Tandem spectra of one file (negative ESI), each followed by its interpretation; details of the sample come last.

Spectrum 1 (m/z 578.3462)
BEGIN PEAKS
#1 279.233,100 C18H31O2-
#2 504.309,66 C25H47NO7P- (loss of C3H6O2)
#3 59.012,24
#4 78.958,22
#5 505.313,12
#6 280.236,11
#7 224.069,8
#8 168.042,4
#9 242.080,3
#10 152.995,3
END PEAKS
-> A weak lead: LPC 18:2, C26H50NO7P, [M+CH3COO]-. CE 27.5.

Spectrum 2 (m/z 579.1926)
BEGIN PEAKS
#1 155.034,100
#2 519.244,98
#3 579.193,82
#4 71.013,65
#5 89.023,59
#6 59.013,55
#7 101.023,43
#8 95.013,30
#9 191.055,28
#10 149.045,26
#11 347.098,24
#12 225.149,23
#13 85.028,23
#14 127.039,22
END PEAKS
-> Ion C24H35O16-, likely [M-H]- of C24H36O16; structure open. CE 27.5.

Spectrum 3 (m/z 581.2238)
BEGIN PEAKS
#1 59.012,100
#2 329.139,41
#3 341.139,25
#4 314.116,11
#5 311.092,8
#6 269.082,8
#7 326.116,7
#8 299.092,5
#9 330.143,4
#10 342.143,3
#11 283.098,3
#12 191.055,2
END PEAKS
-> Tentative composition C28H37O13-. CE 27.5.

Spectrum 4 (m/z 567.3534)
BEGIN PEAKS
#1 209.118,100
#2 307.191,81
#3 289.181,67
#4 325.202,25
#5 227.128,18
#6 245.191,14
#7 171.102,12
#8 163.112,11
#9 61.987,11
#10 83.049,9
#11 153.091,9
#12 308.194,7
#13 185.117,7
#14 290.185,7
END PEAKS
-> Tentative composition C31H51O9-. CE 27.5.

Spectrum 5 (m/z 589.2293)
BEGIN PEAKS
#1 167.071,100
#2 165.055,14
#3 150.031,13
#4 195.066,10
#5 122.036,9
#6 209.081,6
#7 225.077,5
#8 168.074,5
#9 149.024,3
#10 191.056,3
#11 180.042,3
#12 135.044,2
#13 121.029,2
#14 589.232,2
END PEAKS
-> Fragments with one fitting formula: 150.031 C6H4N3O2-, 122.036 C5H4N3O-. No confident formula. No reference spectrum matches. CE 27.5.

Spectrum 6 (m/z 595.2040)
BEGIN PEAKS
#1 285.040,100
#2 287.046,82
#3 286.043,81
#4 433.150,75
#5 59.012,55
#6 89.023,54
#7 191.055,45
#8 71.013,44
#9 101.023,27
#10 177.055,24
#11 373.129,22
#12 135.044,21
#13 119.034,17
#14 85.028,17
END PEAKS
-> Candidate ion formulas, none certain: C29H31N4O10-, score 0.10. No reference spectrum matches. CE 27.5.

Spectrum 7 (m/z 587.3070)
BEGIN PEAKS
#1 291.197,100 C18H27O3-
#2 253.093,16 C9H17O8-
#3 165.128,12
#4 191.055,12
#5 59.013,10
#6 292.200,9
#7 247.207,8 C17H27O-
#8 71.013,4
#9 273.186,4
#10 101.023,4
#11 135.044,3
#12 89.023,3
#13 171.102,3
#14 152.995,3
END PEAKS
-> Tentative composition C29H47O12-. The call may need more than this one scan. CE 27.5.

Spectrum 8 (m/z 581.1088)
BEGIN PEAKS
#1 581.108,100 C32H21O11- (precursor)
#2 535.067,37
#3 284.032,11 C15H8O6-•
#4 536.071,6
#5 255.030,5
#6 285.040,5
#7 63.023,5
#8 281.046,5 C16H9O5-
#9 513.119,4
#10 65.002,4
#11 107.013,4
#12 151.003,4
#13 467.077,4
#14 427.046,3
END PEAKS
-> Ion C32H21O11-, likely [M-H]- of C32H22O11; structure open. CE 27.5.

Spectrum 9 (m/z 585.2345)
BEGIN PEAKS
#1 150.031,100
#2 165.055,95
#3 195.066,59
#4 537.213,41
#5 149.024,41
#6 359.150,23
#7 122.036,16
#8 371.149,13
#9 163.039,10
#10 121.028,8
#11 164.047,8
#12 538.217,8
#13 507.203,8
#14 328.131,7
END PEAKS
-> Fragments with one fitting formula: 150.031 C6H4N3O2-, 122.036 C5H4N3O-. No confident formula. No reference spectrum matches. CE 27.5.

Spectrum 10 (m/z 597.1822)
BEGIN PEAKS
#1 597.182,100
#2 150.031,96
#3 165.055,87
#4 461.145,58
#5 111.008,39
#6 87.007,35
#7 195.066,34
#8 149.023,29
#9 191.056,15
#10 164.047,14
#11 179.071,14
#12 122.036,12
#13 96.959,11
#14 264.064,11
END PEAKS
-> Fragments with one fitting formula: 164.047 C7H6N3O2-, 150.031 C6H4N3O2-, 122.036 C5H4N3O-. No confident formula. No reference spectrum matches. CE 27.5.

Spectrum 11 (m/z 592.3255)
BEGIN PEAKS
#1 293.212,100 C18H29O3-
#2 518.289,40 C25H45NO8P- (loss of C3H6O2)
#3 59.013,21
#4 113.096,18
#5 307.228,15 C19H31O3-
#6 78.958,11
#7 294.216,9
#8 532.304,8
#9 519.293,6
#10 57.033,4
#11 242.080,4
#12 152.995,3
#13 167.107,3
#14 179.107,3
END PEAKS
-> A weak lead: LPC 18:3;O, C26H48NO8P, [M+CH3COO]-. CE 27.5.

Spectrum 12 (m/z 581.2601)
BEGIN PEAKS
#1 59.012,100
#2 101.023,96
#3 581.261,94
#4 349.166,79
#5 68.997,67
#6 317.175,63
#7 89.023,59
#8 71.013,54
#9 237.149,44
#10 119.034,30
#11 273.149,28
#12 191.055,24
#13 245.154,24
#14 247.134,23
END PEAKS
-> Ion C29H41O12-, likely [M-H]- of C29H42O12; structure open. CE 27.5.

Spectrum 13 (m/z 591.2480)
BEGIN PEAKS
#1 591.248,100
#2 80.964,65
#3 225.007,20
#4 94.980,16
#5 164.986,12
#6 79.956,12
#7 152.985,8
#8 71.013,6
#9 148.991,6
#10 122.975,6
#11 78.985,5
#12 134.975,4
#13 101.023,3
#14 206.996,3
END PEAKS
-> Ion C27H43O12S-, likely [M-H]- of C27H44O12S; structure open. CE 27.5.

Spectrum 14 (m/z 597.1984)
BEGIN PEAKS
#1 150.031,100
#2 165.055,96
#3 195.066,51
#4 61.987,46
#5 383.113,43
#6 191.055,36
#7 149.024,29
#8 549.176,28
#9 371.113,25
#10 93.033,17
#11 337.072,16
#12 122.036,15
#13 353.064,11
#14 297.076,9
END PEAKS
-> Fragments with one fitting formula: 150.031 C6H4N3O2-, 122.036 C5H4N3O-. No confident formula. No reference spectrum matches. CE 27.5.

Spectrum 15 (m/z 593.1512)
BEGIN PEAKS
#1 285.040,100 C15H9O6-
#2 593.151,84 C27H29O15- (precursor)
#3 284.033,72 C15H8O6-•
#4 286.044,8
#5 151.003,5
#6 133.028,5
#7 256.038,5
#8 191.055,3
#9 199.039,3
#10 107.012,2
#11 175.039,2
#12 149.023,2
END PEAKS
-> [M-H]- of C27H30O15; a weak lead is Veronicastroside, CC1OC(OC2C(Oc3cc(O)c4c(=O)cc(-c5ccc(O)c(O)c5)oc4c3)OC(CO)C(O)C2O)C(O)C(O)C1O or something close to it. Class: Flavonoids. CE 27.5.
Structure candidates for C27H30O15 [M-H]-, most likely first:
Veronicastroside, CC1OC(OC2C(Oc3cc(O)c4c(=O)cc(-c5ccc(O)c(O)c5)oc4c3)OC(CO)C(O)C2O)C(O)C(O)C1O (0.58)
not listed (0.42)

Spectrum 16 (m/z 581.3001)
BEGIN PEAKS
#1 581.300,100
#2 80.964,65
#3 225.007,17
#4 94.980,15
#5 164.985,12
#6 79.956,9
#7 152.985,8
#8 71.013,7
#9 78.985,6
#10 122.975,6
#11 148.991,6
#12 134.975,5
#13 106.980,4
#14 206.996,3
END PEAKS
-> Tentative composition C27H49O11S-. The call may need more than this one scan. CE 27.5.

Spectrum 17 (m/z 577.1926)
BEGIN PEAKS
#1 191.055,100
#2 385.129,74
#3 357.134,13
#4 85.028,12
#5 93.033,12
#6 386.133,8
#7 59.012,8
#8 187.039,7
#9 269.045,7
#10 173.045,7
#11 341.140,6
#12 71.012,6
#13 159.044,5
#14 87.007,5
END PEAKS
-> The ion is C28H33O13-. CE 27.5.

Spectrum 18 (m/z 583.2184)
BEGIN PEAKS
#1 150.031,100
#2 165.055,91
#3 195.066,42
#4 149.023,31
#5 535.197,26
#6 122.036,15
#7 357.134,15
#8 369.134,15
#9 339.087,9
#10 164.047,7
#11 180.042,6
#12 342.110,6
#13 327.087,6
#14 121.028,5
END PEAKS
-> Fragments with one fitting formula: 150.031 C6H4N3O2-, 122.036 C5H4N3O-. No confident formula. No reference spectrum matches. CE 27.5.

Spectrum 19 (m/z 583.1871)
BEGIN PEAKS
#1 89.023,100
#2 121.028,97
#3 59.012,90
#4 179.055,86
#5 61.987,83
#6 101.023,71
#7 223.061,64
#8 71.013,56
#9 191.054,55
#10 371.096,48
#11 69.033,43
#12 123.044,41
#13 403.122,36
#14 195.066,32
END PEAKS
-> No confident formula. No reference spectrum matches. CE 27.5.

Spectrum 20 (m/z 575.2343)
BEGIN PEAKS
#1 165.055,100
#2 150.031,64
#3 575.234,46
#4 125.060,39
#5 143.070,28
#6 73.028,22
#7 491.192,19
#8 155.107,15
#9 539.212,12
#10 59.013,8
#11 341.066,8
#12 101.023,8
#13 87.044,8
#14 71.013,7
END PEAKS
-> Fragments with one fitting formula: 150.031 C6H4N3O2-. No confident formula. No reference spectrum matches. CE 27.5.

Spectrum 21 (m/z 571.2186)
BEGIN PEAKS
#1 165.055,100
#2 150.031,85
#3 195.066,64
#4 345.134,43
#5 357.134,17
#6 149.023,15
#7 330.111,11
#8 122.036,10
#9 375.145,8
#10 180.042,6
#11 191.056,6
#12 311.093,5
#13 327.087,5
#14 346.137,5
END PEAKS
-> Fragments with one fitting formula: 150.031 C6H4N3O2-, 122.036 C5H4N3O-. Candidate ion formulas, none certain: C23H35N6O9S-, score 0.13. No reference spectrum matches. CE 27.5.

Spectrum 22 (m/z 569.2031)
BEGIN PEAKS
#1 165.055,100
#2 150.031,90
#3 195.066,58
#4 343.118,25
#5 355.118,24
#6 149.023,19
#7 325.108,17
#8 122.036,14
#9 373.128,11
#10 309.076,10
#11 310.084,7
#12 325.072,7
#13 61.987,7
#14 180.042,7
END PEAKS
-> Fragments with one fitting formula: 150.031 C6H4N3O2-, 122.036 C5H4N3O-. No confident formula. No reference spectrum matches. CE 27.5.

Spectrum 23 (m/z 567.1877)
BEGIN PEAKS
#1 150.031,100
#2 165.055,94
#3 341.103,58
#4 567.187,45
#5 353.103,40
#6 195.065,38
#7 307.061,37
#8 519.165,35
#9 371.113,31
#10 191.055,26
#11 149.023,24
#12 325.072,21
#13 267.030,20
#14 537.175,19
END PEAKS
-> Fragments with one fitting formula: 150.031 C6H4N3O2-. No confident formula. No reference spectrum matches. CE 27.5.

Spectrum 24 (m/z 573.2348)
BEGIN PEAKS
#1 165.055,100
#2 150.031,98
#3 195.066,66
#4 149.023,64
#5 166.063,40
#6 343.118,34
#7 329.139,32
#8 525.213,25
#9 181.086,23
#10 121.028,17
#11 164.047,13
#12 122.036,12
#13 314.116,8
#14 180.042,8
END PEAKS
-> Fragments with one fitting formula: 150.031 C6H4N3O2-, 122.036 C5H4N3O-. No confident formula. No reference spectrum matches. CE 27.5.

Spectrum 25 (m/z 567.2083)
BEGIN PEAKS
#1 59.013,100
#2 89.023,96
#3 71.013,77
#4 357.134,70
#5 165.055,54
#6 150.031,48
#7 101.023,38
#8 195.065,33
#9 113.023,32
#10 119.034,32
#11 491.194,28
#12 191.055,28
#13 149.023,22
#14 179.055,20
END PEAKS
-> Fragments with one fitting formula: 150.031 C6H4N3O2-. No confident formula. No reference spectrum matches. CE 27.5.

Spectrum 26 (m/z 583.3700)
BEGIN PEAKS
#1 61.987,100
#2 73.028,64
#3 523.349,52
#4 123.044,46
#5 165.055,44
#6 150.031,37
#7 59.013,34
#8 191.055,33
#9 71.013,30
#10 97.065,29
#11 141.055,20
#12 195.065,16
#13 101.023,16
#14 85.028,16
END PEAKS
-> Fragments with one fitting formula: 150.031 C6H4N3O2-. No confident formula. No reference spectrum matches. CE 27.5.

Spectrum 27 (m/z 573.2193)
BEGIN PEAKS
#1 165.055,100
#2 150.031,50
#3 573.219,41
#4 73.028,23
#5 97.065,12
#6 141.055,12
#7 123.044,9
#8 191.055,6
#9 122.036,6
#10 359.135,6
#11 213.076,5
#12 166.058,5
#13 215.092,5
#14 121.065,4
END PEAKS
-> Fragments with one fitting formula: 150.031 C6H4N3O2-, 122.036 C5H4N3O-. No confident formula. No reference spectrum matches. CE 27.5.

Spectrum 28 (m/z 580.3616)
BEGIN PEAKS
#1 281.248,100 C18H33O2-
#2 506.325,28
#3 59.012,16
#4 282.252,11
#5 78.958,8
#6 507.328,5
#7 242.079,2
#8 80.964,2
END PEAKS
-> A weak lead: LPC 18:1, C26H52NO7P, [M+CH3COO]-. The call may need more than this one scan. CE 27.5.

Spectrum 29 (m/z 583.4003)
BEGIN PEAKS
#1 309.207,100 C18H29O4-
#2 291.197,78 C18H27O3-
#3 165.127,11
#4 565.388,10
#5 247.206,10
#6 292.200,8
#7 310.210,8
#8 80.964,5
#9 273.186,4 C18H25O2-
#10 153.127,3
#11 151.111,2
#12 197.117,2
#13 566.391,2
#14 163.112,2
END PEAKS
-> Tentative composition C36H55O6-. CE 27.5.

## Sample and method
Source given for the study: Lonicera japonica
MS platform: Q Exactive
Title: Reference metabolome of Lonicera japonica, several tissues, redundant spectra removed
